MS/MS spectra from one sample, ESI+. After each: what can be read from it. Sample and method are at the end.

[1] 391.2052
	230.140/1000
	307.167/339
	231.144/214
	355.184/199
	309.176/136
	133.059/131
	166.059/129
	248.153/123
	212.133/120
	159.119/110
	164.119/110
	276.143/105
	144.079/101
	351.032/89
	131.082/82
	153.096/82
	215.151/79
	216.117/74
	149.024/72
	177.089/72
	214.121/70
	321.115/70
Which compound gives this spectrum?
By mass alone: 131.082 C5H11N2O2+. No formula scored well. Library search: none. Retention 1.2 min.

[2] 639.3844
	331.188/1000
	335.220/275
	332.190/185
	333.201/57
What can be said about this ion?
Best ion formula, uncertain: C36H56NaO8+. Class: Carboxylic acids and derivatives. Retention 5.5 min.
Peaks:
  335.220 C18H32NaO4+
  331.188 C18H28NaO4+

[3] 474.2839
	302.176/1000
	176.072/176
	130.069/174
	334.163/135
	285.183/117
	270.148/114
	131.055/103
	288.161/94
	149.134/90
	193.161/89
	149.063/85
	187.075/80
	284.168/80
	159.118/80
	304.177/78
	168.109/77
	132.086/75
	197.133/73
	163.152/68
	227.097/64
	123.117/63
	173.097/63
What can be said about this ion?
Best ion formula, uncertain: C27H40NO6+. Retention 5.6 min.
Peaks:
  304.177 C14H26NO6+
  302.176 C18H24NO3+
  288.161 C17H22NO3+
  284.168 C18H22NO2+
  270.148 C14H22O5+•
  197.133 C15H17+
  193.161 C13H21O+
  176.072 C10H10NO2+
  173.097 C12H13O+
  159.118 C12H15+
  123.117 C9H15+

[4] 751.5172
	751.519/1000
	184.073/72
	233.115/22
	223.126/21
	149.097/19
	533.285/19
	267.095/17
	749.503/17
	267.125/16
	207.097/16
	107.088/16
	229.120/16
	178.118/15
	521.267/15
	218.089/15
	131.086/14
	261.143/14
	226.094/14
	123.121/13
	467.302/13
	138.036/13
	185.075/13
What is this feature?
By mass alone: 149.097 C10H13O+, 131.086 C10H11+. No formula scored well. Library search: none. Retention 6.9 min.

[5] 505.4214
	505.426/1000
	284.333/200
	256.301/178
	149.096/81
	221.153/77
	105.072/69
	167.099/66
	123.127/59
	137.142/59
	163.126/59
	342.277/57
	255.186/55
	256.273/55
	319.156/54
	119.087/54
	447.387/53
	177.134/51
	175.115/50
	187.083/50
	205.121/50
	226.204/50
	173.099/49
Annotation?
By mass alone: 119.087 C9H11+. No formula scored well. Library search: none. Retention 8.9 min.

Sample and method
The study covers: Trachymyrmex septentrionalis, Trichoderma sp. JKS1884
Instrument: maXis
Sample metadata: treatment: untreated (dry); extract: dichloromethane:methanol 2:1; material: fungus garden; time: day 0
Title: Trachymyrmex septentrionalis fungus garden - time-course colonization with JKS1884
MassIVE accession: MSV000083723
